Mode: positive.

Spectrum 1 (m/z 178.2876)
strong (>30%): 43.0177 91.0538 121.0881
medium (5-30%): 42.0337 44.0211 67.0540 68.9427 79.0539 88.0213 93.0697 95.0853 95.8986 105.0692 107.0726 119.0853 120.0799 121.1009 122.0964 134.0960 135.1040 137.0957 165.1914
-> Not annotated. It comes off at 11.0 min. Collision energy 35.

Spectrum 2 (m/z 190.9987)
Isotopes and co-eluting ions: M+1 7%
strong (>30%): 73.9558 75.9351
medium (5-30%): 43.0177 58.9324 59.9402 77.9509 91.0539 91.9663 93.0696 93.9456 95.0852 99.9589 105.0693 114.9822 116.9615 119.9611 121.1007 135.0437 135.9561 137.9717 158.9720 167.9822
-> Reads as inorganic or metal-containing ion. It comes off at 11.0 min. Collision energy 35.

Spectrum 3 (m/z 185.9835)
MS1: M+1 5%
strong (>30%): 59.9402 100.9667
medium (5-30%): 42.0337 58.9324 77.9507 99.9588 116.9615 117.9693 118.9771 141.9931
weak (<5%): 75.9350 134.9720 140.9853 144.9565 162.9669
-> Reads as inorganic or metal-containing ion. It comes off at 11.0 min. Collision energy 35.

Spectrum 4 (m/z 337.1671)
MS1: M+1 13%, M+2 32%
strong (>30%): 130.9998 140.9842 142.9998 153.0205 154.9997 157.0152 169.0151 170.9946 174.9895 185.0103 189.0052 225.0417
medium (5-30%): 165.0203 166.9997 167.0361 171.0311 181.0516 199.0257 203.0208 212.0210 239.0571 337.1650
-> Likely nickel adduct ion: NiC18H31O2+. It comes off at 11.0 min. Collision energy 35.

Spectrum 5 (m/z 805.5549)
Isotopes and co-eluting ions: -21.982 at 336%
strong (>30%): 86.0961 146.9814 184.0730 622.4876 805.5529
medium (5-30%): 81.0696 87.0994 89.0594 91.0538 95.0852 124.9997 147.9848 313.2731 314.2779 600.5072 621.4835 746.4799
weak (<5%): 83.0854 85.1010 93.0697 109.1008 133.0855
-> Best ion formula, uncertain: C46H79NO8P+. What was isolated is the M+1 isotope of that ion. It comes off at 11.0 min. Collision energy 35.

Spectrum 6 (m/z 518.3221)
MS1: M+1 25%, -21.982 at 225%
strong (>30%): 86.0962 [C5H12N+] 146.9815 [C2H5NaO4P+] 313.2733 [C19H37O3+]
medium (5-30%): 71.0853 [C5H11+] 85.1010 [C6H13+] 95.0853 [C7H11+] 104.1067 [C5H14NO+] 459.2471 [C21H41NaO7P+ (loss of C3H9N)] 518.3202 [C24H50NNaO7P+ precursor]
weak (<5%): 67.0540 69.0697 71.0728 81.0697 [C6H9+] 83.0853 [C6H11+] 97.1010 109.1009 [C8H13+] 257.2473
-> Probably LPC 16:0, C24H50NO7P, as [M+Na]+. It comes off at 11.0 min. Collision energy 35.

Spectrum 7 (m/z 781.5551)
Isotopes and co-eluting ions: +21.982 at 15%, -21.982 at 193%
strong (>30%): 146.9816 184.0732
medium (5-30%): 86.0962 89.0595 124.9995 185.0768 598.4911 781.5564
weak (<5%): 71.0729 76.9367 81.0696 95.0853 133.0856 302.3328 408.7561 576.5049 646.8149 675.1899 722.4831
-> Probably PC 36:5, C44H78NO8P, as [M+H]+. What was isolated is the M+1 isotope of that ion. It comes off at 11.0 min. Collision energy 35.

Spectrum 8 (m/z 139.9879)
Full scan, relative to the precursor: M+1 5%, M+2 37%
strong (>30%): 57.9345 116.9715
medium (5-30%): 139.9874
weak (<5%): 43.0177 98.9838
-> Reads as inorganic or metal-containing ion. It comes off at 11.0 min. Collision energy 35.

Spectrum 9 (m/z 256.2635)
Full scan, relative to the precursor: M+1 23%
strong (>30%): 57.0696 [C4H9+ (loss of C12H25NO)] 71.0852 [C5H11+ (loss of C11H23NO)] 88.0754 [C4H10NO+ (loss of C12H24)] 256.2632 [C16H34NO+ precursor]
medium (5-30%): 55.0540 [C4H7+] 67.0539 [C5H7+ (loss of C11H27NO)] 69.0696 [C5H9+ (loss of C11H25NO)] 73.9558 74.0598 [C3H8NO+ (loss of C13H26)] 81.0696 [C6H9+ (loss of C10H25NO)] 83.0852 [C6H11+ (loss of C10H23NO)] 85.1009 [C6H13+ (loss of C10H21NO)] 95.0852 [C7H11+ (loss of C9H23NO)] 102.0910 [C5H12NO+ (loss of C11H22)] 109.1009 [C8H13+ (loss of C8H21NO)] 116.1067 [C6H14NO+ (loss of C10H20)] 116.9616 116.9715 119.9612 167.9823 190.0005 190.9985
-> [M+H]+ of C16H33NO; probably Palmitamide, CCCCCCCCCCCCCCCC(N)=O or a near isomer. It comes off at 11.0 min. Collision energy 35.
Chance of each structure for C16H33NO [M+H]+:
Palmitamide, CCCCCCCCCCCCCCCC(N)=O (0.81)
not listed (0.19)

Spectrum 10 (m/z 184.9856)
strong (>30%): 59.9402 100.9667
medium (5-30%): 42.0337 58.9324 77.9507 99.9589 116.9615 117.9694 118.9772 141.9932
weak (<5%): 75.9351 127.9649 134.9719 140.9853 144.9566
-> Reads as inorganic or metal-containing ion. It comes off at 11.1 min. Collision energy 35.

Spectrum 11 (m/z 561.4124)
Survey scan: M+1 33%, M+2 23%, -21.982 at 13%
strong (>30%): 283.1872 [C14H28NaO4+] 561.4106 [C32H58NaO6+ precursor]
medium (5-30%): 95.0851 [C7H11+] 97.0642 [C6H9O+] 109.1007 [C8H13+] 115.0748 [C6H11O2+] 281.1714 [C14H26NaO4+]
weak (<5%): 67.0539 [C5H7+] 81.0694 [C6H9+] 83.0853 [C6H11+] 99.0438 [C5H7O2+] 107.0851 [C8H11+] 109.0643 [C7H9O+] 111.0800 [C7H11O+] 121.1009 [C9H13+] 123.0800 [C8H11O+] 123.1165 [C9H15+] 137.0957 [C9H13O+] 179.1060 [C11H15O2+] 337.2355 [C20H33O4+] 339.2509 [C20H35O4+] 543.4026
-> Best ion formula, uncertain: C32H58NaO6+. This scan alone may not settle the call. It comes off at 11.2 min. Collision energy 35.

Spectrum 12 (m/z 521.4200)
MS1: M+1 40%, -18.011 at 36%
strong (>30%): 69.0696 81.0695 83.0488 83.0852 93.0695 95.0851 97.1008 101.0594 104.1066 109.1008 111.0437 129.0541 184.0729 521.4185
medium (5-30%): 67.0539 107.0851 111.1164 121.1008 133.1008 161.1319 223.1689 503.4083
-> Neutral losses: H2O to 503.4083. Small ions: 161.1319 C12H17+, 133.1008 C10H13+, 129.0541 C6H9O3+, 121.1008 C9H13+, 111.1164 C8H15+, 111.0437 C6H7O2+, 109.1008 C8H13+, 107.0851 C8H11+, 104.1066 C5H14NO+, 101.0594 C5H9O2+, 97.1008 C7H13+, 95.0851 C7H11+, 93.0695 C7H9+, 83.0852 C6H11+, 83.0488 C5H7O+, 81.0695 C6H9+, 69.0696 C5H9+, 67.0539 C5H7+. It comes off at 11.2 min. Collision energy 35.

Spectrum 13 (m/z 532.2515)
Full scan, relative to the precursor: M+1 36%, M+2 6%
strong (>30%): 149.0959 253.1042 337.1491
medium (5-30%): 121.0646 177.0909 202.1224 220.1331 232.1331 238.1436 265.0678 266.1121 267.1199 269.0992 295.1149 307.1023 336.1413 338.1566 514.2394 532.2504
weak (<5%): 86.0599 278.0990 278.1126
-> Ranked ion formulas (unconfirmed): C26H39NNaO9+, score 0.83. The first would be C26H39NO9 as [M+Na]+. Under C26H39NNaO9+: main product ions: 514.2394 C26H37NNaO8+, 338.1566 C15H25NNaO6+, 337.1491 C14H25O9+, 336.1413 C15H23NNaO6+, 307.1023 C12H19O9+, 295.1149 C13H20NaO6+, 278.0990 C12H17NNaO5+, 269.0992 C11H18NaO6+, 267.1199 C12H20NaO5+, 265.0678 C11H14NaO6+, 253.1042 C11H18NaO5+, 238.1436 C13H20NO3+, 232.1331 C14H18NO2+, 220.1331 C13H18NO2+, 202.1224 C13H16NO+, 177.0909 C11H13O2+, 149.0959 C10H13O+, 121.0646 C8H9O+, 86.0599 C4H8NO+. Neutral losses: H2O to 514.2394. It comes off at 11.2 min. Collision energy 35.

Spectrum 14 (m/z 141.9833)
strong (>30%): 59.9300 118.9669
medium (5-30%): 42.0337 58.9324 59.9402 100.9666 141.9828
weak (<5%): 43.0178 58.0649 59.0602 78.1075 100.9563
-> Reads as inorganic or metal-containing ion. It comes off at 11.2 min. Collision energy 35.

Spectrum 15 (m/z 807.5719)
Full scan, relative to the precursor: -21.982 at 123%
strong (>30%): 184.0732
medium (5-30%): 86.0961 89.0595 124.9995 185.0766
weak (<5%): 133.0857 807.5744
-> Probably PC 38:6, C46H80NO8P, as [M+H]+. What was isolated is the M+1 isotope of that ion. It comes off at 11.3 min. Collision energy 35.

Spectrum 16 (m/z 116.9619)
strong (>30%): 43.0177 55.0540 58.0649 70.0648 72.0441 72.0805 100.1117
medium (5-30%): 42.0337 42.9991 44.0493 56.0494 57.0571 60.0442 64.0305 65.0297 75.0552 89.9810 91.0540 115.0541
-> Unknown. It comes off at 11.3 min. Collision energy 35.

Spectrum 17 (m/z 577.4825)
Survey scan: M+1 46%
strong (>30%): 69.0695 [C5H9+] 81.0695 [C6H9+] 83.0851 [C6H11+] 95.0851 [C7H11+] 109.1007 [C8H13+] 119.0850 [C9H11+] 121.1007 [C9H13+] 123.1163 [C9H15+] 147.1163 [C11H15+] 165.1269 [C11H17O+] 577.4814 [C36H65O5+ precursor]
medium (5-30%): 67.0539 [C5H7+] 89.0593 91.0539 [C7H7+] 93.0695 [C7H9+] 97.0644 [C6H9O+] 97.1007 [C7H13+] 105.0695 [C8H9+] 107.0851 [C8H11+] 123.0800 [C8H11O+] 133.1008 [C10H13+] 279.2310 [C18H31O2+]
-> Best ion formula, uncertain: C36H65O5+. This spectrum alone may not be enough to confirm it. It comes off at 11.3 min. Collision energy 35.

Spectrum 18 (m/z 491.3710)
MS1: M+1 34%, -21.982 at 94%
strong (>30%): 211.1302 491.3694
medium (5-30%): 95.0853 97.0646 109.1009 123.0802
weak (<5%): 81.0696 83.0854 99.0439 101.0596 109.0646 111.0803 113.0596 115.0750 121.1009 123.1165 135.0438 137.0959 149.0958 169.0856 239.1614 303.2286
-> Ranked ion formulas (unconfirmed): C28H52NaO5+, score 0.35. Small ions: 169.0856 C9H13O3+, 149.0958 C10H13O+, 137.0959 C9H13O+, 123.1165 C9H15+, 123.0802 C8H11O+, 121.1009 C9H13+, 115.0750 C6H11O2+, 113.0596 C6H9O2+, 111.0803 C7H11O+, 109.1009 C8H13+, 109.0646 C7H9O+, 101.0596 C5H9O2+, 99.0439 C5H7O2+, 97.0646 C6H9O+, 95.0853 C7H11+, 83.0854 C6H11+, 81.0696 C6H9+. It comes off at 11.4 min. Collision energy 35.

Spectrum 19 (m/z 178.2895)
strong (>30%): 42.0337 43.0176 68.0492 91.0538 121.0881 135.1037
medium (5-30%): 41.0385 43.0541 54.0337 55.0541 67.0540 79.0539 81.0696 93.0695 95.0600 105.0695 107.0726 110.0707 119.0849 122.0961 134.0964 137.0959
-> Not annotated. It comes off at 11.4 min. Collision energy 35.

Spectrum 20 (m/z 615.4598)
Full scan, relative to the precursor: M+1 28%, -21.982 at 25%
strong (>30%): 615.4585 [C36H64NaO6+ precursor]
medium (5-30%): 89.0593 133.0856 337.2346 [C18H34NaO4+] 339.2500 [C18H36NaO4+]
weak (<5%): 95.0847 [C7H11+] 121.1011 [C9H13+] 123.0800 [C8H11O+] 147.1012 [C7H15O3+] 156.0547 [C9H9NaO+•] 182.0311 221.1161 [C13H17O3+] 364.2757 427.5032
-> Best ion formula, uncertain: C36H64NaO6+. This scan alone may not settle the call. It comes off at 11.4 min. Collision energy 35.

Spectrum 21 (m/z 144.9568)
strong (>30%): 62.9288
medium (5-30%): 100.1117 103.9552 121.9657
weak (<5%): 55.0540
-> Reads as inorganic or metal-containing ion. The spectrum may be mixed. It comes off at 11.4 min. Collision energy 35.

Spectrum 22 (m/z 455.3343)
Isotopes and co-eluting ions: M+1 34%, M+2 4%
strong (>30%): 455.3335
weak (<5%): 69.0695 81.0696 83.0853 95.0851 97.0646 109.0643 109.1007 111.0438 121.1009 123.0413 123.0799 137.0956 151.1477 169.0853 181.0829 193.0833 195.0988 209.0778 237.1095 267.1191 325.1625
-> Ranked ion formulas (unconfirmed): C24H48NaO6+, score 0.14. Small ions: 151.1477 C11H19+, 137.0956 C9H13O+, 123.0799 C8H11O+, 121.1009 C9H13+, 111.0438 C6H7O2+, 109.1007 C8H13+, 109.0643 C7H9O+, 97.0646 C6H9O+, 95.0851 C7H11+, 83.0853 C6H11+, 81.0696 C6H9+, 69.0695 C5H9+. It comes off at 11.4 min. Collision energy 35.

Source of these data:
Organism or sample type: Homo sapiens
Instrument: Thermo Orbitrap Fusion Lumos Tribrid
Clinical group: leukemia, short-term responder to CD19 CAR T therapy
Time: day 28 after CAR T infusion
Treatment: CD19 CAR T cell therapy
Method: reversed-phase positive
Material: bone marrow serum
This injection: outcome: Short term responders
Dataset: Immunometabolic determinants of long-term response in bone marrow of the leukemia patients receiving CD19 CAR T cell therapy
